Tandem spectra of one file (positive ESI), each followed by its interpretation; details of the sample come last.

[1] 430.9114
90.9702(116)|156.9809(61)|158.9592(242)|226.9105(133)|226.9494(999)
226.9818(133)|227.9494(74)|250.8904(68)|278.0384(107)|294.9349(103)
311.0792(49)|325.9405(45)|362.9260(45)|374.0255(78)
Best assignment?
Likely inorganic or metal-containing ion. Observed at 14.6 min.

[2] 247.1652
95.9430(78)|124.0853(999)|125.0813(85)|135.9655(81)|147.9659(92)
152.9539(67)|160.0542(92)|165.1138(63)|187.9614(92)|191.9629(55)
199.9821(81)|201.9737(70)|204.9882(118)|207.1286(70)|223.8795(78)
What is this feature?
The ion is C12H19N6+. This scan alone may not settle the call. Observed at 14.7 min.
Peaks:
124.0853 C6H10N3+
125.0813 C5H9N4+
165.1138 C8H13N4+ (C4H6N2 lost)

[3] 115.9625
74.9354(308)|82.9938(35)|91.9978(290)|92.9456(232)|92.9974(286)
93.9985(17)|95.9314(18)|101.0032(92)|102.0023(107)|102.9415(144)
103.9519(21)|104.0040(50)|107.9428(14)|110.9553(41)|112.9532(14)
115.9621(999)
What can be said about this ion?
Likely inorganic or metal-containing ion. This scan alone may not settle the call. Observed at 14.7 min.

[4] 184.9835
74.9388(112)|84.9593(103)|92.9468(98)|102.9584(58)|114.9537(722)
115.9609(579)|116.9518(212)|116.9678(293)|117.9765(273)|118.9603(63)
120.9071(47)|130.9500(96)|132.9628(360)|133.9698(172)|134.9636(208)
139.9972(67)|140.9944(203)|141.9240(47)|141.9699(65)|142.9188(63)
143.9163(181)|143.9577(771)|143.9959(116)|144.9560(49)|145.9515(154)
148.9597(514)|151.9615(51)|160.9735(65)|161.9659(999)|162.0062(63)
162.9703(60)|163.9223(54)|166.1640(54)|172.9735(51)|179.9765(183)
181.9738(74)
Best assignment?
Likely inorganic or metal-containing ion. Observed at 14.7 min.

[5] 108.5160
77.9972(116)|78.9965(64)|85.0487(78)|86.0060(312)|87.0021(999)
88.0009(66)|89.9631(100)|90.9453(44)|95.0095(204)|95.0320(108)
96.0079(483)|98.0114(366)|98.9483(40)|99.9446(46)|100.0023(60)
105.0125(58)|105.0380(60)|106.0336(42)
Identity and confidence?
No confident formula. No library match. Observed at 14.7 min.

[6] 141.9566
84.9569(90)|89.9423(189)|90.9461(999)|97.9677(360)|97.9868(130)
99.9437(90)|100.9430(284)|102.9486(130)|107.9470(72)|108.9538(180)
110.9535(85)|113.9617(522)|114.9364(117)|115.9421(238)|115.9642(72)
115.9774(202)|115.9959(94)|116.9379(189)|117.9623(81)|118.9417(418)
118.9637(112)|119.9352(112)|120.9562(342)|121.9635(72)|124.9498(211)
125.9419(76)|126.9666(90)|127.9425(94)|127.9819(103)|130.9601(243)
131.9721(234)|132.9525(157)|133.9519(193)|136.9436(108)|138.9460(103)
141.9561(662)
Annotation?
Likely inorganic or metal-containing ion. This scan alone may not settle the call. Observed at 14.7 min.

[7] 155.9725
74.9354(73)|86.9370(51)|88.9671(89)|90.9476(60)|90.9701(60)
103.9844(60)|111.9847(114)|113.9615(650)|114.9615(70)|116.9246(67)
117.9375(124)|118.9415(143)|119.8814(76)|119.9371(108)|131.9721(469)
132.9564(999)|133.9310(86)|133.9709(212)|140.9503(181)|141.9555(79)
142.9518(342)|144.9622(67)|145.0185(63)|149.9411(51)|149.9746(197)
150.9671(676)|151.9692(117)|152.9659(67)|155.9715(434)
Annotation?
Likely inorganic or metal-containing ion. Observed at 14.8 min.

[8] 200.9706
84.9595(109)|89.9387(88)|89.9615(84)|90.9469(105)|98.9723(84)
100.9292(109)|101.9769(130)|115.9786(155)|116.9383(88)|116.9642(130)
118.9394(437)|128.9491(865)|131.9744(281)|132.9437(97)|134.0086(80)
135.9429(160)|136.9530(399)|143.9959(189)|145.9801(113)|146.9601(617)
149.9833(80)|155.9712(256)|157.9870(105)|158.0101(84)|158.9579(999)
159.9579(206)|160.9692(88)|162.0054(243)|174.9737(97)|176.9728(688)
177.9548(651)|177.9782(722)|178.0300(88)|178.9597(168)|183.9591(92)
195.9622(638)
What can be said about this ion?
Best ion formula, uncertain: C9H3ClNaO2+. This scan alone may not settle the call. Much of the strong signal is not assigned to this ion. Observed at 14.8 min.

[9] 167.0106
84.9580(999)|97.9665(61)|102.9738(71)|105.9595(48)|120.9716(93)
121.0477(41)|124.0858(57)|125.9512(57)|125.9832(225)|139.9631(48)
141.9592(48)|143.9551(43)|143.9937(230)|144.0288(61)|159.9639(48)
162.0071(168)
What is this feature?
Likely inorganic or metal-containing ion. Observed at 14.8 min.

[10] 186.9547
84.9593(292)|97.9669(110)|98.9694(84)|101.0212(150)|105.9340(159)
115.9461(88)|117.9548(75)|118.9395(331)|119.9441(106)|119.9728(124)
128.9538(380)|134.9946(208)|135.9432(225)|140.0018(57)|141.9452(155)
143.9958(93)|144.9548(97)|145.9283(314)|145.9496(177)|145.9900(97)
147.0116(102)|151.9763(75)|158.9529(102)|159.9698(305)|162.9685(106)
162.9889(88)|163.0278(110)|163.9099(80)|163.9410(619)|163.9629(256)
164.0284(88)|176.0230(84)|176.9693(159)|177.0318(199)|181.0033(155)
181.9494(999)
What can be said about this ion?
Likely inorganic or metal-containing ion. This scan alone may not settle the call. Observed at 14.8 min.

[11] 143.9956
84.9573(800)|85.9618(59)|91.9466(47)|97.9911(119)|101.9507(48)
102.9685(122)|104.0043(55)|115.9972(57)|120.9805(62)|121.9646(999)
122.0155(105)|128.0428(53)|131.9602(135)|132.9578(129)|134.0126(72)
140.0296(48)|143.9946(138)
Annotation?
Likely inorganic or metal-containing ion. Observed at 14.8 min.

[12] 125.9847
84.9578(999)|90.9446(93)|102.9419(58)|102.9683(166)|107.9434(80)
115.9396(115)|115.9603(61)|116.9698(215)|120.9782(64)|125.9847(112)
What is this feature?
Likely calcium adduct ion: CaC3H4NO2+. Observed at 14.8 min.

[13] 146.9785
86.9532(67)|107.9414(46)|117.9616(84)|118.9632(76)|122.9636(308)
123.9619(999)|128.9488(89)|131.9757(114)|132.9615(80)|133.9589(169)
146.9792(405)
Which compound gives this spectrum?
Likely inorganic or metal-containing ion. This scan alone may not settle the call. Observed at 14.9 min.

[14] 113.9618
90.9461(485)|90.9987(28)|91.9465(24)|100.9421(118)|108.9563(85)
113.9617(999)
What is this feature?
Likely inorganic or metal-containing ion. This scan alone may not settle the call. Observed at 14.9 min.

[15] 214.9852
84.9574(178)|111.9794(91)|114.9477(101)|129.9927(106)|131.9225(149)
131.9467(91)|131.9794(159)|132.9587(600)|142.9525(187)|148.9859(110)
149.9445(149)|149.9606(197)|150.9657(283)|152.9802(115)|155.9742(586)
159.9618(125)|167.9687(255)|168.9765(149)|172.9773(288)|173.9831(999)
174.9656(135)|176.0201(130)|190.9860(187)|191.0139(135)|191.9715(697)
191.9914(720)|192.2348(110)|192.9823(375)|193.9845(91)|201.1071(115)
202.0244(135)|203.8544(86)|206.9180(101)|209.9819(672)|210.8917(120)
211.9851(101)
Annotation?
Likely inorganic or metal-containing ion. This scan alone may not settle the call. Observed at 14.9 min.

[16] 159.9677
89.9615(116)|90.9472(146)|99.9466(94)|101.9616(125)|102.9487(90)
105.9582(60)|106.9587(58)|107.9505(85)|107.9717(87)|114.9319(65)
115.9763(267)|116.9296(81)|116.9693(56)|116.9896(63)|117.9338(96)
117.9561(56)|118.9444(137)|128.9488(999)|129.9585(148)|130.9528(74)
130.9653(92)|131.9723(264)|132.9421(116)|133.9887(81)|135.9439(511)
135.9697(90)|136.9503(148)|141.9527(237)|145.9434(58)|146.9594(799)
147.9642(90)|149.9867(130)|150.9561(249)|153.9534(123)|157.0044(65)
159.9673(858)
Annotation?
Likely inorganic or metal-containing ion. This scan alone may not settle the call. Observed at 14.9 min.

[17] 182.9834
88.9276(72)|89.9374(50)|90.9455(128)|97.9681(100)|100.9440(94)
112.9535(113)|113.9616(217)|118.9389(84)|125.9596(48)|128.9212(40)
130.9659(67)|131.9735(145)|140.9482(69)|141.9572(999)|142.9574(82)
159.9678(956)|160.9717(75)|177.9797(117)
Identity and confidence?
Likely inorganic or metal-containing ion. Observed at 14.9 min.

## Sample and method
Species: Citrus sinensis
MS platform: maXis 4G
Extract: ethanol
Material: leaf
Strain: Valencia orange
Study: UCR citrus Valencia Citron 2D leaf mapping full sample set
